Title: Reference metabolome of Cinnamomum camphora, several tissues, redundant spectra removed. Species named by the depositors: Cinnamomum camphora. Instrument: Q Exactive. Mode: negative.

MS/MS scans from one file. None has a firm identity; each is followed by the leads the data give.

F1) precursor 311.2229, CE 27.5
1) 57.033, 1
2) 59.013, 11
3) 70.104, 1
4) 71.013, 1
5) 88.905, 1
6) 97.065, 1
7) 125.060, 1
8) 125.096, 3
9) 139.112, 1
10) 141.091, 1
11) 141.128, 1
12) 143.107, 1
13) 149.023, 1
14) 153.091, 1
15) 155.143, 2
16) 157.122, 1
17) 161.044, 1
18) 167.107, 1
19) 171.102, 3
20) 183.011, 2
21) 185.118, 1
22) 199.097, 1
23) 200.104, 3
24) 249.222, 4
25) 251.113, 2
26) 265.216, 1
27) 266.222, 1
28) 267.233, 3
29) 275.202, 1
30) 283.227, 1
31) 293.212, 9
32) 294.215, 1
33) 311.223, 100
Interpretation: Precursor loses H2O to 293.212, CO2 to 267.233.

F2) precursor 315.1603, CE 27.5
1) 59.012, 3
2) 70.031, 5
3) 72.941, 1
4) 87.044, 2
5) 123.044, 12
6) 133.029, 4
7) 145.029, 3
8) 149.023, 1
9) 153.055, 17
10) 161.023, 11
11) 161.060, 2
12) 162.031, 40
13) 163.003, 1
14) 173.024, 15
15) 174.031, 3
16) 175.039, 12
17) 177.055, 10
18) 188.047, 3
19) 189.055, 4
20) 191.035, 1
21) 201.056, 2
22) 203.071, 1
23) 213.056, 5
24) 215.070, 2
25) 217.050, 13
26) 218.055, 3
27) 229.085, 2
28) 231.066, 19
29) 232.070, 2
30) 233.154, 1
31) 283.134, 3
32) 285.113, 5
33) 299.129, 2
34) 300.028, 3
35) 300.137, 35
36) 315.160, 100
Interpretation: Best ion formula, uncertain: C19H23O4-.
Fragment ions: 133.029 = C8H5O2- loss of C11H18O2; 162.031 = C9H6O3-•; 175.039 = C10H7O3- loss of C9H16O; 177.055 = C10H9O3- loss of C9H14O; 201.056 = C12H9O3- loss of C7H14O; 213.056 = C13H9O3- loss of C6H14O; 217.050 = C12H9O4- loss of C7H14; 231.066 = C13H11O4- loss of C6H12; 283.134 = C18H19O3- loss of CH4O; 285.113 = C17H17O4- loss of C2H6; 299.129 = C18H19O4- loss of CH4; 300.137 = C18H20O4-•; 315.160 = C19H23O4- (precursor)

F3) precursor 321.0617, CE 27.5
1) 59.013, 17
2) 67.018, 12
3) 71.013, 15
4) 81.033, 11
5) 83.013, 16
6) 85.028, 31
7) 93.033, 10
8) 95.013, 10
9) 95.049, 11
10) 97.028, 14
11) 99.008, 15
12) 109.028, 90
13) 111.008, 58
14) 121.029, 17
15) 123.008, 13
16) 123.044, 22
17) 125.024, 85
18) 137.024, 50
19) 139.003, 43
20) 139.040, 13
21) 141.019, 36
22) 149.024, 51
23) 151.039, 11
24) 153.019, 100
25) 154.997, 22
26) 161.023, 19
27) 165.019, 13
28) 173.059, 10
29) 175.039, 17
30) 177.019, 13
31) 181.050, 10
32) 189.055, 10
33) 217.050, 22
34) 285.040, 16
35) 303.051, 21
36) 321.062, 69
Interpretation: C15H13O8-; most likely C15H14O8 as [M-H]-. No structure assigned.
